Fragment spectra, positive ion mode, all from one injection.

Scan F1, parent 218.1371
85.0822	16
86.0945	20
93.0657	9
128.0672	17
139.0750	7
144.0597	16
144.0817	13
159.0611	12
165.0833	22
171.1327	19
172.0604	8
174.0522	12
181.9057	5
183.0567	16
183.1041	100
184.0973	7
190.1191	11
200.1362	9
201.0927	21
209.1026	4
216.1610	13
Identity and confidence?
The ion is C10H20NO4+. This scan alone may not settle the call. Much of the strong signal is not assigned to this ion. Eluted at 1.9 min.

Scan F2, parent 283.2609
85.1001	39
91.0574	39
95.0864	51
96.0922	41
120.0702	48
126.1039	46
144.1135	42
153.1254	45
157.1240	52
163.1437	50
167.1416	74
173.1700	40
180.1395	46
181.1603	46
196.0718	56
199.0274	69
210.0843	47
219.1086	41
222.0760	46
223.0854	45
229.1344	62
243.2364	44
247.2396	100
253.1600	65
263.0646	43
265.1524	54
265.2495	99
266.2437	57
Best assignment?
Tentative composition C18H35O2+. Eluted at 1.9 min.

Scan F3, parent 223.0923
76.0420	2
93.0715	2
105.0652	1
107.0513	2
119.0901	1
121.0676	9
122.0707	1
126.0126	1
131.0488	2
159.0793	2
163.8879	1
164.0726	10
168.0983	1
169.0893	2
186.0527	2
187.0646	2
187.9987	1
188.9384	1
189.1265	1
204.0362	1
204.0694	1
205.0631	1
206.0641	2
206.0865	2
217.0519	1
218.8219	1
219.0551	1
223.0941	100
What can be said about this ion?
Tentative composition C10H16NaO4+. This scan alone may not settle the call. Eluted at 1.9 min.

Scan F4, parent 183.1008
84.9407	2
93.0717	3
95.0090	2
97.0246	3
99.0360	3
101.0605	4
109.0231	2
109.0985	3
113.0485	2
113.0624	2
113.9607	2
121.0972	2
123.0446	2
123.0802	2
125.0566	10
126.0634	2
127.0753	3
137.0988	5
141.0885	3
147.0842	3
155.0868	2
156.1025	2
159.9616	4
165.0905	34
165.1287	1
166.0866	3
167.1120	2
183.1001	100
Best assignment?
Ion C10H15O3+, likely [M+H]+ of C10H14O3; structure open. Confidence 0.84. Eluted at 1.9 min.
Assigned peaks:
  183.1001 precursor
  165.0905 C10H13O2+ loss of H2O
  127.0753 C7H11O2+ loss of C3H4O
  123.0802 C8H11O+ loss of C2H4O2
  123.0446 C7H7O2+ loss of C3H8O
  101.0605 C5H9O2+ loss of C5H6O
  93.0717 C7H9+ loss of C3H6O3

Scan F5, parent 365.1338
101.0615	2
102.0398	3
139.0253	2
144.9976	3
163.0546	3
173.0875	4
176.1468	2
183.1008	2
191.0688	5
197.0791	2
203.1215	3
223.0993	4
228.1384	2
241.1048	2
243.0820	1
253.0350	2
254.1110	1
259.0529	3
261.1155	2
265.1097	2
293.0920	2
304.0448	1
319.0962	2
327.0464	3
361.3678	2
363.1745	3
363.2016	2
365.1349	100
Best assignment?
Tentative composition C20H22NaO5+. This ion alone may not settle the call. Eluted at 2.0 min.

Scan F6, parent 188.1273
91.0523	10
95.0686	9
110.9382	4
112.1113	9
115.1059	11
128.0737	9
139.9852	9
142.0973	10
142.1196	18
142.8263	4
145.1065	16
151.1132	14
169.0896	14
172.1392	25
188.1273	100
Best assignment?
The ion is C9H18NO3+. This scan alone may not settle the call. Eluted at 2.0 min.

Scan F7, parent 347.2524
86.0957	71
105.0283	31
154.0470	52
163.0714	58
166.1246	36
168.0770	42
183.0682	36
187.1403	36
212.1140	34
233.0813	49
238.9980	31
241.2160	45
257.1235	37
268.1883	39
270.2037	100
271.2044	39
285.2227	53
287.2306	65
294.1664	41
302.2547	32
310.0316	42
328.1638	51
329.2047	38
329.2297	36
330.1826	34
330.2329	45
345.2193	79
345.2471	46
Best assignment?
Losses from the precursor: C2H4O2 to 287.2306. By mass alone: 86.0957 C5H12N+. Commonly read as 86.0957 (leucine or isoleucine immonium), though other structures fit. Formula: undetermined. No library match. Eluted at 2.0 min.

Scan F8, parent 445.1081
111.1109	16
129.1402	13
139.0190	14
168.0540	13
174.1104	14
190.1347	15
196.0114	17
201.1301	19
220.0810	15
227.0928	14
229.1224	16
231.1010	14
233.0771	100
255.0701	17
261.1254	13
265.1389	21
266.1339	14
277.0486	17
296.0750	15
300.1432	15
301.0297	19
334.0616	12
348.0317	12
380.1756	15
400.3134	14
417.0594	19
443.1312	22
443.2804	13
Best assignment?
Tentatively Oc1ccc(C2Oc3cc(OC4OCC(O)C(O)C4O)cc(O)c3CC2O)cc1O or a related isomer (C20H22O10, [M+Na]+). This ion alone may not settle the call. Confidence 0.54. Eluted at 2.0 min.
Assigned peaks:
  301.0297 C13H10NaO7+
  255.0701 C8H15O9+
  233.0771 C11H14NaO4+
  227.0928 C11H15O5+

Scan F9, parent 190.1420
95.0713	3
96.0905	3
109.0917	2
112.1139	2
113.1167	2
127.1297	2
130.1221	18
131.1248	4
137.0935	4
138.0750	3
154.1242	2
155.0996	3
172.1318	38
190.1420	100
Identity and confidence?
Ion C9H20NO3+, likely [M+H]+ of C9H19NO3; structure open. This scan alone may not settle the call. Confidence 0.92. Eluted at 2.0 min.
Assigned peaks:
  190.1420 precursor
  172.1318 C9H18NO2+ loss of H2O
  154.1242 C9H16NO+ loss of 2 H2O
  130.1221 C7H16NO+ loss of C2H4O2
  112.1139 C7H14N+ loss of C2H6O3

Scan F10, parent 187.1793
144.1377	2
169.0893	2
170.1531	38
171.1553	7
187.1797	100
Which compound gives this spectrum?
Ion C10H23N2O+, likely [M+H]+ of C10H22N2O; structure open. Class: Carboximidic acids and derivatives. This scan alone may not settle the call. Confidence 0.91. Eluted at 2.1 min.
Assigned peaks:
  187.1797 precursor
  170.1531 C10H20NO+ loss of NH3
  144.1377 C8H18NO+ loss of C2H5N

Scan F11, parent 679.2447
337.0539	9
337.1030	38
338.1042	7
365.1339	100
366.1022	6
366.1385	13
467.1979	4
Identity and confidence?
Tentative composition C35H35N8O5S+. This scan alone may not settle the call. Confidence 0.65. Eluted at 2.1 min.
Possible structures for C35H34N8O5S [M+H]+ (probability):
  [C-]#[N+]C(=Cc1cc2c(s1)-c1ccc(N(C)CCOC(=O)NCc3ccc(COc4nc(N)nc5nc[nH]c45)cc3)cc1C2(C)C)C(=O)OC, p=0.21
  COC(=O)C(C#N)=Cc1cc2c(s1)-c1ccc(N(C)CCOC(=O)NCc3ccc(COc4nc(N)nc5nc[nH]c45)cc3)cc1C2(C)C, p=0.06
  not listed, p=0.73

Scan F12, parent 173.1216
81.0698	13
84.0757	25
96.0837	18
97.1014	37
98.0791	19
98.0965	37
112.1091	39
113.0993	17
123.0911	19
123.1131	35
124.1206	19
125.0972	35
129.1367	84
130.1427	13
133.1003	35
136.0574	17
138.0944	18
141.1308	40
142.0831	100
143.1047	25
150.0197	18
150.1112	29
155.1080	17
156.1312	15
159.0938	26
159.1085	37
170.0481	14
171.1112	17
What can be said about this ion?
By mass alone: 98.0965 C6H12N+, 97.1014 C7H13+. Formula: undetermined. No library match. Eluted at 2.1 min.

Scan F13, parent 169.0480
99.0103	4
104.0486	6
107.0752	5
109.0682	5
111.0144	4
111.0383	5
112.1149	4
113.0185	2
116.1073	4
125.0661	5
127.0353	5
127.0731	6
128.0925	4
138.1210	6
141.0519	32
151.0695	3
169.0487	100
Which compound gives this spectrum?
Tentative composition C8H9O4+. This scan alone may not settle the call. Eluted at 2.1 min.

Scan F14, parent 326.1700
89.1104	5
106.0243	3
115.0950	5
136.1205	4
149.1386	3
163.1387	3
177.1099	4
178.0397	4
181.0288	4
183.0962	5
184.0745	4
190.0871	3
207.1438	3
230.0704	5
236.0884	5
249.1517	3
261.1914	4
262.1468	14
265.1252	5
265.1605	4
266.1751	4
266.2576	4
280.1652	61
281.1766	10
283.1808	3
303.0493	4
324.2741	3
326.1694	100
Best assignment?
Losses from the precursor: CH2O2 to 280.1652. By mass alone: 149.1386 C5H17N4O+. Tentative formulas, best first: C15H24N3O5+, score 0.48. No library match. Eluted at 2.1 min.

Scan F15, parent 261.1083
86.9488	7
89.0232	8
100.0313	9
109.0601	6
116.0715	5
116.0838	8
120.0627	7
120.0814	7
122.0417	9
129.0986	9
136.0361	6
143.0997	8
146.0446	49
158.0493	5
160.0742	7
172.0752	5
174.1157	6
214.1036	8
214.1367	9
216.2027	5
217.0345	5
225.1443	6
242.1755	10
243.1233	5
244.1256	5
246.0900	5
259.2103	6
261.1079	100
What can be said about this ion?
By mass alone: 120.0814 C8H10N+, 116.0715 C5H10NO2+, 89.0232 C3H5O3+. Formula: undetermined. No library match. Eluted at 2.1 min.

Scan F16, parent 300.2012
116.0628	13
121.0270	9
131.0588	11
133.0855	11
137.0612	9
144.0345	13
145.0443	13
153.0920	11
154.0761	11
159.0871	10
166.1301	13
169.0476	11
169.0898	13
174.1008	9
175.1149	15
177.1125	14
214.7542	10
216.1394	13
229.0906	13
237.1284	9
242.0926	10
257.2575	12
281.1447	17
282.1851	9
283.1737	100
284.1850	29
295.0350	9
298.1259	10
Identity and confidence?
The ion is C12H30NO7+. This scan alone may not settle the call. Eluted at 2.1 min.

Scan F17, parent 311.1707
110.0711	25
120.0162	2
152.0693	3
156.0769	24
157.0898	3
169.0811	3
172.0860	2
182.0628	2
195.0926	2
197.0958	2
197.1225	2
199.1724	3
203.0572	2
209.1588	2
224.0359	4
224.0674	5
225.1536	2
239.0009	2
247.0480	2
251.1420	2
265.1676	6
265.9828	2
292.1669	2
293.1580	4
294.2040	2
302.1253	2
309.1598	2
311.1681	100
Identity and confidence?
Tentative composition C14H23N4O4+. Confidence 0.65. Eluted at 2.1 min.
Possible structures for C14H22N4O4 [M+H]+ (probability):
  CC(=O)NCCCCCC(=O)NC(Cc1cnc[nH]1)C(=O)O (in silico), p=0.11
  not listed, p=0.89
Assigned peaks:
  311.1681 precursor
  293.1580 C14H21N4O3+ loss of H2O
  265.1676 C13H21N4O2+ loss of CH2O2
  251.1420 C13H19N2O3+ loss of CH4N2O
  224.0674 C9H10N3O4+ loss of C5H13N
  197.1225 C5H17N4O4+
  195.0926 C13H11N2+
  156.0769 C6H10N3O2+
  110.0711 C5H8N3+

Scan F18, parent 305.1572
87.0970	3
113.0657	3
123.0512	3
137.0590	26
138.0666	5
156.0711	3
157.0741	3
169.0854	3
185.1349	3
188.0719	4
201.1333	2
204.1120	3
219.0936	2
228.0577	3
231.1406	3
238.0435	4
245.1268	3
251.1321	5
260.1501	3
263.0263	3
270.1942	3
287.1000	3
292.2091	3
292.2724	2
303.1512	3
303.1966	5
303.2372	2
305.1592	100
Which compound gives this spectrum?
Tentative composition C12H26NaO7+. This ion alone may not settle the call. Eluted at 2.1 min.

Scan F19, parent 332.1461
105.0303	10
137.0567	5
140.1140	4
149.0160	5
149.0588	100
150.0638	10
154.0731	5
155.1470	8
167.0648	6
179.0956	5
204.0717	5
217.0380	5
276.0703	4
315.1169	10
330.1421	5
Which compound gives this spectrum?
Tentative composition C18H22NO5+. This scan alone may not settle the call. Confidence 0.83. Eluted at 2.1 min.
Assigned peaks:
  149.0588 C9H9O2+

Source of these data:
Source: Homo sapiens
Instrument: maXis
Study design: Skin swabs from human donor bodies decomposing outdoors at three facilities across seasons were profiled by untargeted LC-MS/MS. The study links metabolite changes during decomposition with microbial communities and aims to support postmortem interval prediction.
This injection: method: reverse phase C18, positive ESI, maXis II; clinical group: deceased; extract: 80% methanol; treatment: decomposition of donor body outdoors; material: skin swab
Project: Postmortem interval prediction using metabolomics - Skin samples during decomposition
